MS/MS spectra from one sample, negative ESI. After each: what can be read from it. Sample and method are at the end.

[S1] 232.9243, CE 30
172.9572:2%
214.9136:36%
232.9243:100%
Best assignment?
Reads as inorganic or metal-containing ion. Estimated probability 0.80. tR 2.7 min.

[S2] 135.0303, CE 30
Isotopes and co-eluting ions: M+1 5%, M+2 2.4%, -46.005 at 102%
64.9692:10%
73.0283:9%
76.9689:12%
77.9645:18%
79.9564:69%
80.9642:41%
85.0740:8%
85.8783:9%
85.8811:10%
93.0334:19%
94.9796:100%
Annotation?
Best ion formula, uncertain: C5H3N4O-. This scan alone may not settle the call. Much of the strong signal is not assigned to this ion. tR 2.8 min.

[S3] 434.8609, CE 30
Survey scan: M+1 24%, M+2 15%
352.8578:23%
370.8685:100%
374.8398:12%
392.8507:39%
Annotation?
Reads as inorganic or metal-containing ion. Estimated probability 0.80. tR 2.8 min.

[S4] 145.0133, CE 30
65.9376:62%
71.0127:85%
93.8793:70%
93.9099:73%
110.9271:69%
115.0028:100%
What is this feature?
Reads as inorganic or metal-containing ion. Estimated probability 0.65. The spectrum may be mixed. tR 2.7 min.

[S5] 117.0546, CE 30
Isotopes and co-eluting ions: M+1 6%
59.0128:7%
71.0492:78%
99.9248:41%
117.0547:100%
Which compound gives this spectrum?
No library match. No confident formula. Precursor loses CH2O2 to 71.0492. tR 2.8 min.

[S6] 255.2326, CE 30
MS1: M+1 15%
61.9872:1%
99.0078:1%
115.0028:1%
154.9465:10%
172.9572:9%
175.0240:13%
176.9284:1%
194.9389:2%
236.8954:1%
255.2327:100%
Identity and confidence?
Best ion formula, uncertain: C16H31O2-. This scan alone may not settle the call. tR 2.8 min.

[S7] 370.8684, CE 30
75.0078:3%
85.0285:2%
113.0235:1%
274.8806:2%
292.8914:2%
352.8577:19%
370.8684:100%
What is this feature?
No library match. No confident formula. tR 2.8 min.

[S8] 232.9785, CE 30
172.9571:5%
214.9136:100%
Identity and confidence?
Reads as inorganic or metal-containing ion. Estimated probability 0.80. The spectrum may be mixed. tR 2.8 min.

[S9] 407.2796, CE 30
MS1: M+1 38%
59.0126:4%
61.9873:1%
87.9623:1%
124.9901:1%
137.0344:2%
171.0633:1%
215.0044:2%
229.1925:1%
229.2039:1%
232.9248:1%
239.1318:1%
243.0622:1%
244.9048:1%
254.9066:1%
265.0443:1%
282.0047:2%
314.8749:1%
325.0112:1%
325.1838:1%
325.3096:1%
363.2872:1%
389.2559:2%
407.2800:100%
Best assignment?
Best ion formula, uncertain: C24H39O5-. tR 2.8 min.

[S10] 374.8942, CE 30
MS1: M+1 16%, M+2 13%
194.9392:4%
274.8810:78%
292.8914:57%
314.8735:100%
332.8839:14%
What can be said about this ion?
Reads as inorganic or metal-containing ion. Estimated probability 0.80. tR 2.8 min.

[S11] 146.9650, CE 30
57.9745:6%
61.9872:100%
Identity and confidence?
Reads as inorganic or metal-containing ion. Estimated probability 0.65. tR 2.7 min.

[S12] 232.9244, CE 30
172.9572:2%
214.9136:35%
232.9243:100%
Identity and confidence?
Reads as inorganic or metal-containing ion. Estimated probability 0.80. tR 2.8 min.

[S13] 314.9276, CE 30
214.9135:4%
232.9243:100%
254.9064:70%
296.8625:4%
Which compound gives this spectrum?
Reads as inorganic or metal-containing ion. Estimated probability 0.80. tR 2.8 min.

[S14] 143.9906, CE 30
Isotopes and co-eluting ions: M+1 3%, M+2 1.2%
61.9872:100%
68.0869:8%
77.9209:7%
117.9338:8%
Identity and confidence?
Reads as inorganic or metal-containing ion. Estimated probability 0.65. tR 2.8 min.

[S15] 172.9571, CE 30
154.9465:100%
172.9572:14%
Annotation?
Reads as inorganic or metal-containing ion. This scan alone may not settle the call. Estimated probability 0.77. tR 2.8 min.

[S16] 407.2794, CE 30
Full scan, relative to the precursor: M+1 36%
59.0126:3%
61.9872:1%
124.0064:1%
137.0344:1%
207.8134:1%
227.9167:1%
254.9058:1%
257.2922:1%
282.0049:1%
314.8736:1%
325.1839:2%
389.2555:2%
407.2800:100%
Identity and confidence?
Best ion formula, uncertain: C24H39O5-. tR 2.8 min.

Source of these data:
Source: Mus musculus
MS platform: Thermo Q Exactive HF-X Orbitrap
Sample: material: Liver; extract: acetonitrile/methanol/water 4/4/2; treatment: fed (control); genotype: wild type; method: HILIC negative mode
Study: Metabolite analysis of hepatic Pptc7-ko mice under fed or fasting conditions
